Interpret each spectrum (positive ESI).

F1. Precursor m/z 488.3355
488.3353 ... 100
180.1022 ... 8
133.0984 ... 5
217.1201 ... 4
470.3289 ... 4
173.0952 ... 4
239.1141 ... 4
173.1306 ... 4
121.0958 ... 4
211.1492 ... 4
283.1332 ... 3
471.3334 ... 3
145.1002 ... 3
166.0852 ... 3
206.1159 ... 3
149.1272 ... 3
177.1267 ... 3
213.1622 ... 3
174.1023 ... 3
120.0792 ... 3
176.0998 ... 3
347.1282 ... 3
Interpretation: Ion formula probably C29H46NO5+. Eluted at 368 s.

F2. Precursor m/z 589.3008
464.2173 ... 100
465.2237 ... 91 C28H33O6+
466.2323 ... 86 C26H32N3O5+
467.2384 ... 32
589.2990 ... 28 precursor
348.2050 ... 22 C22H26N3O+
343.1640 ... 20 C19H23N2O4+
406.2104 ... 20 C24H28N3O3+
421.2339 ... 19
346.1914 ... 17
392.1959 ... 13 C23H26N3O3+
299.1383 ... 11 C17H19N2O3+
462.2002 ... 10 C26H28N3O5+
447.2139 ... 8 C28H31O5+
333.1814 ... 8
405.2027 ... 7
422.2393 ... 6
344.1696 ... 6
468.2432 ... 6
301.1537 ... 6 C17H21N2O3+
349.2100 ... 6
407.2150 ... 5
Interpretation: C33H41N4O6+; most likely C33H40N4O6 as [M+H]+. No structure assigned. Class: Tetrapyrroles and derivatives. Eluted at 365 s.
Possible structures for C33H40N4O6 [M+H]+ (probability): CC=C1C(=CC2=NC(=Cc3[nH]c(CC4NC(=O)C(CC)=C4C)c(C)c3CCC(=O)O)C(CCC(=O)O)=C2C)NC(=O)C1C (in silico) (13%); other (87%)

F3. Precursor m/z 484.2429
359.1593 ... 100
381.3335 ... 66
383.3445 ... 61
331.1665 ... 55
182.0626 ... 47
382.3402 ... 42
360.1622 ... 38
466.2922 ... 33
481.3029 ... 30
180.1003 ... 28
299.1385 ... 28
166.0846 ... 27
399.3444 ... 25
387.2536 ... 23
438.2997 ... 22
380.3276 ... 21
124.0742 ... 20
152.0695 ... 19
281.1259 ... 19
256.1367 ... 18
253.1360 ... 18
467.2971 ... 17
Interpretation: The ion is C26H34N3O6+. This scan alone may not settle the call. Eluted at 358 s.

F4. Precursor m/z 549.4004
549.4001 ... 100 precursor
531.3894 ... 41 C30H51N4O4+
532.3932 ... 21 C30H52N4O4+•
547.3832 ... 15
175.1172 ... 14 C6H15N4O2+
158.0938 ... 9
496.3415 ... 7
180.0999 ... 6 C8H12N4O+•
147.1158 ... 5 C11H15+
380.3277 ... 5
500.2816 ... 4
199.1475 ... 4 C15H19+
547.3314 ... 4
124.0769 ... 4
339.2641 ... 4 C19H35N2O3+
391.2034 ... 4
343.1675 ... 4
301.1553 ... 3
265.1547 ... 3 C14H21N2O3+
303.1684 ... 3 C17H23N2O3+
133.1001 ... 3 C10H13+
215.1846 ... 3 C10H23N4O+
Interpretation: Ion formula probably C30H53N4O5+. Eluted at 357 s.

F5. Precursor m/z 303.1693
180.1005 ... 100 C10H14NO2+
164.0693 ... 77 C9H10NO2+
136.0748 ... 55 C8H10NO+
120.0799 ... 34 C8H10N+
179.0947 ... 32
134.0956 ... 29 C9H12N+
124.0758 ... 19 C7H10NO+
125.0827 ... 13
121.0879 ... 12 C8H11N+•
182.0798 ... 12 C9H12NO3+
138.0905 ... 11 C8H12NO+
165.0729 ... 11
181.1035 ... 11
133.0997 ... 11 C10H13+
287.1399 ... 9
95.0489 ... 8 C6H7O+
201.1609 ... 8
106.0663 ... 7
246.1085 ... 6
122.0965 ... 6 C8H12N+
288.1367 ... 6
240.1077 ... 5
Interpretation: C17H23N2O3+; most likely C17H22N2O3 as [M+H]+. No structure assigned. This scan alone may not settle the call. Eluted at 362 s.

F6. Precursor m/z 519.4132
519.4141 ... 100 precursor
145.1321 ... 41 C7H17N2O+
180.1022 ... 15 C10H14NO2+
501.4033 ... 11 C31H53N2O3+
128.1043 ... 11
310.1793 ... 10
166.0846 ... 9 C9H12NO2+
357.2722 ... 8 C19H37N2O4+
355.2577 ... 7 C19H35N2O4+
194.1177 ... 7 C11H16NO2+
144.0812 ... 6 C10H10N+
135.1157 ... 6 C10H15+
376.2025 ... 6
151.0374 ... 5 C8H7O3+
177.1346 ... 5
211.1457 ... 5
146.1381 ... 5
149.1331 ... 5
175.1488 ... 5
161.1329 ... 5 C12H17+
147.1150 ... 5
121.1030 ... 5
Interpretation: [M+H]+ of C31H54N2O4; best candidate, uncertain: CC(=O)NCCCCCNC1CCC2(C)C(C1)CC(O)C1C2CCC2(C)C(C(C)CCC(=O)O)CCC12. Class: Steroids and steroid derivatives. Eluted at 368 s.
Possible structures for C31H54N2O4 [M+H]+ (probability): CC(=O)NCCCCCNC1CCC2(C)C(C1)CC(O)C1C2CCC2(C)C(C(C)CCC(=O)O)CCC12 (55%); CC(=O)NCCCCCNC1CCC2(C)C(CCC3C2CC(O)C2(C)C(C(C)CCC(=O)O)CCC32)C1 (in silico) (3%); CCC(=O)NCCCCNC1CCC2(C)C(C1)CC(O)C1C2CCC2(C)C(C(C)CCC(=O)O)CCC12 (in silico) (3%); other (39%)

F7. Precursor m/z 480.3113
382.3452 ... 100 C27H44N+
383.3467 ... 37
380.3304 ... 16 C27H42N+
182.0619 ... 13 C9H12NOS+
398.3426 ... 13 C27H44NO+
381.3310 ... 10
464.2831 ... 10 C26H42NO4S+
478.2952 ... 7
213.1619 ... 6 C16H21+
201.1655 ... 5 C12H25S+
400.3546 ... 5 C27H46NO+
184.0717 ... 5
480.3105 ... 5 precursor
181.0534 ... 4
465.3049 ... 4
339.2647 ... 4 C24H35O+
Interpretation: Ion formula probably C27H46NO4S+. This scan alone may not settle the call. Eluted at 367 s.

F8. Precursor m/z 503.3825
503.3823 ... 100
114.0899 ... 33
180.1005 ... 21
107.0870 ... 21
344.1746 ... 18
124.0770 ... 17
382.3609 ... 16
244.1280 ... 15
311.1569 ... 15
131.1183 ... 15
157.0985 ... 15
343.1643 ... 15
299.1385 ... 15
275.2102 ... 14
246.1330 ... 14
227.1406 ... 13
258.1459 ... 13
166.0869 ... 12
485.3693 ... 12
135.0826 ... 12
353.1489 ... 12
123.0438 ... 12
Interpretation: Ion formula probably C30H51N2O4+. This scan alone may not settle the call. Eluted at 370 s.

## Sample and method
The study covers: Homo sapiens, Rattus norvegicus
Mass spectrometer: maXis
Preparation in this study: Stool extracts, C18 reversed-phase UHPLC, Bruker maXis Impact QTOF, positive polarity LC-MS/MS.
Sample: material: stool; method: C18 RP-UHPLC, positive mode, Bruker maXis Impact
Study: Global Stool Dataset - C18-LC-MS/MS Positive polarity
Tags: Stool
MassIVE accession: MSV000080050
